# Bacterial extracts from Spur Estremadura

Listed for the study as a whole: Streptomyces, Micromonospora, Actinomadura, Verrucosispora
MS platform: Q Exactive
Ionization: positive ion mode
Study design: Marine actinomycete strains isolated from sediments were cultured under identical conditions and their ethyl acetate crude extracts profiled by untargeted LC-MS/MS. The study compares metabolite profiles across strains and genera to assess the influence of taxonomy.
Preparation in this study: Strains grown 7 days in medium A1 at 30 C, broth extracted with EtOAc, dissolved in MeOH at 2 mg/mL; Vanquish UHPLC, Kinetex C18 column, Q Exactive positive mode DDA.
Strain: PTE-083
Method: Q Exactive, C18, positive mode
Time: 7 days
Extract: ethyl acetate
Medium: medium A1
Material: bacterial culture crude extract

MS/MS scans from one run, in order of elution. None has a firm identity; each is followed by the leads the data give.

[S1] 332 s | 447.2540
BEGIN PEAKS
144.081 : 68 C10H10N+
149.023 : 3
161.107 : 47 C10H13N2+
304.180 : 42 C20H22N3+
304.214 : 3
306.363 : 6
447.254 : 100 precursor
END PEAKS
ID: Tentative composition C30H31N4+. (p = 0.57)

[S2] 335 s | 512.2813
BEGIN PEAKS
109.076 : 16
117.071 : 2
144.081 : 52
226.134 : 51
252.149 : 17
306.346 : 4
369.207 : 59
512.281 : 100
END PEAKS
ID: Ranked ion formulas (unconfirmed): C34H34N5+ (80% of fragment height). By mass alone: 144.081 C10H10N+, 109.076 C6H9N2+.

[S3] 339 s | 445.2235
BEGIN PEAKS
144.081 : 100 C10H10N+
158.096 : 5 C11H12N+
189.102 : 14 C11H13N2O+
225.102 : 3
243.113 : 47 C14H15N2O2+
306.338 : 4
306.383 : 10
332.176 : 4 C21H22N3O+
368.175 : 4
386.186 : 80 C24H24N3O2+ (loss of C2H5NO)
445.222 : 24 precursor
END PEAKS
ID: Likely formula C26H28N4O3 ([M+H]+, ion C26H29N4O3+). Class: Indoles and derivatives. (p = 0.85)

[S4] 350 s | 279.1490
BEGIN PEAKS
80.948 : 3
136.076 : 3
144.081 : 100 C10H10N+
213.923 : 6
214.923 : 12
219.057 : 14
237.939 : 3
262.122 : 3
279.148 : 5 precursor
END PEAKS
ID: [M+H]+ of C18H18N2O; best candidate, uncertain: N-[2-(1H-indol-3-yl)ethyl]-2-phenylacetamide, O=C(Cc1ccccc1)NCCc1c[nH]c2ccccc12. (p = 0.62).
Possible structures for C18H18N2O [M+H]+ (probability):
N-[2-(1H-indol-3-yl)ethyl]-2-phenylacetamide, O=C(Cc1ccccc1)NCCc1c[nH]c2ccccc12 0.62
other 0.38

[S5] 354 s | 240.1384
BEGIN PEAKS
91.055 : 20 C7H7+ benzyl/tropylium
105.070 : 100 C8H9+ (piece *CCc1ccccc1)
122.097 : 59 C8H12N+ (piece *NCCc1ccccc1)
240.138 : 30 precursor
END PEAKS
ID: [M+H]+ of C16H17NO, probably 2-phenyl-N-(2-phenylethyl)acetamide, O=C(Cc1ccccc1)NCCc1ccccc1. Class: Benzene and substituted derivatives. (p = 0.72).
Possible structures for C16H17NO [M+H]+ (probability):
2-phenyl-N-(2-phenylethyl)acetamide, O=C(Cc1ccccc1)NCCc1ccccc1 0.72
other 0.28

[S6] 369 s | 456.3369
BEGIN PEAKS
144.081 : 38 C10H10N+
313.264 : 69 C21H33N2+
456.336 : 100 precursor
END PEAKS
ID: Tentative composition C31H42N3+. (p = 0.67)

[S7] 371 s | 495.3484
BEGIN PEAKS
144.081 : 50 C10H10N+
209.201 : 40 C13H25N2+
352.274 : 38 C23H34N3+
495.348 : 100 precursor
END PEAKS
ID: Tentative composition C33H43N4+. (p = 0.83).
Possible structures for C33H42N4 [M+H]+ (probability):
Auricularine, CC1=CC2C(C(c3[nH]c4ccccc4c3CCN(C)C)C34CCN(C)C23Nc2ccccc24)C(C)(C)C1 0.20
other 0.80

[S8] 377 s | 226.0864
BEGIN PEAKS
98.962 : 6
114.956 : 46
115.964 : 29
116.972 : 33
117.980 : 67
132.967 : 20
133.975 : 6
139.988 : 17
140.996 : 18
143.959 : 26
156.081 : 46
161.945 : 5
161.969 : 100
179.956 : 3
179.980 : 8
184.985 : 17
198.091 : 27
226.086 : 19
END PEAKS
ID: Precursor loses CO to 198.091. By mass alone: 156.081 C11H10N+.

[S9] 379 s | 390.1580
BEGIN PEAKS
105.070 : 5 C8H9+
121.065 : 13 C8H9O+
144.081 : 52 C10H10N+
202.086 : 9
211.964 : 5
225.102 : 8 C14H13N2O+
253.722 : 5
307.242 : 5
345.160 : 54
362.268 : 5
375.134 : 8 C23H18N3NaO+•
390.157 : 100 precursor
END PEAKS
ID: Likely formula C24H21N3O ([M+Na]+, ion C24H21N3NaO+). Another ion of the same compound would help confirm this. (p = 0.84)

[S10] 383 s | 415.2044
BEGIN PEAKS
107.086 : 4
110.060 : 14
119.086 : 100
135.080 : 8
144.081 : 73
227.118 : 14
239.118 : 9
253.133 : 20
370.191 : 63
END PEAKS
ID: By mass alone: 144.081 C10H10N+, 119.086 C9H11+, 110.060 C6H8NO+.

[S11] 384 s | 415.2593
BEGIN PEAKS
107.086 : 3
110.060 : 20 C6H8NO+
119.086 : 66 C9H11+
135.080 : 4
144.081 : 100 C10H10N+
227.118 : 20 C14H15N2O+
239.118 : 13 C15H15N2O+
253.133 : 26 C16H17N2O+
370.191 : 89
END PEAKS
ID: Tentative composition C24H35N2O4+. Another ion of the same compound would help confirm this. (p = 0.56)

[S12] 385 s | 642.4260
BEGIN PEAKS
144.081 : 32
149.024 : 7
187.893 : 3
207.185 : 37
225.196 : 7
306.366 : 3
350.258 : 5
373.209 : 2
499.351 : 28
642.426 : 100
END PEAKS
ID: Ranked ion formulas (unconfirmed): C40H56N3O4+ (83% of fragment height). By mass alone: 144.081 C10H10N+.

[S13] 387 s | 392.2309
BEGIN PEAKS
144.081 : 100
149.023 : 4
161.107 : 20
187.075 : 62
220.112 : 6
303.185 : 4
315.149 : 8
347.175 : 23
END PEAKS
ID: By mass alone: 161.107 C10H13N2+, 144.081 C10H10N+.

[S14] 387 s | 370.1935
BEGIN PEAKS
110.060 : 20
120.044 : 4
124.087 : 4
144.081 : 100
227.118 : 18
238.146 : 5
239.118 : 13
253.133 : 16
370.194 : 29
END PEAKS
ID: Ranked ion formulas (unconfirmed): C21H28N3OS+ (83% of fragment height). By mass alone: 144.081 C10H10N+, 110.060 C6H8NO+.

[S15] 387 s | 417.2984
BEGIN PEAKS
83.086 : 14 C6H11+
85.102 : 13 C6H13+
125.133 : 9 C9H17+
149.023 : 100 C8H5O3+
167.034 : 7 C8H7O4+
225.101 : 4
237.102 : 6
306.293 : 3
306.321 : 3
354.160 : 6
END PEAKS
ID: Likely formula C26H40O4 ([M+H]+, ion C26H41O4+). (p = 0.77).
Possible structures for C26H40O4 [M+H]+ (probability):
CCCCCC=CCCOC(=O)c1ccccc1C(=O)OCCCCCCCCC (in silico) 0.13
other 0.87
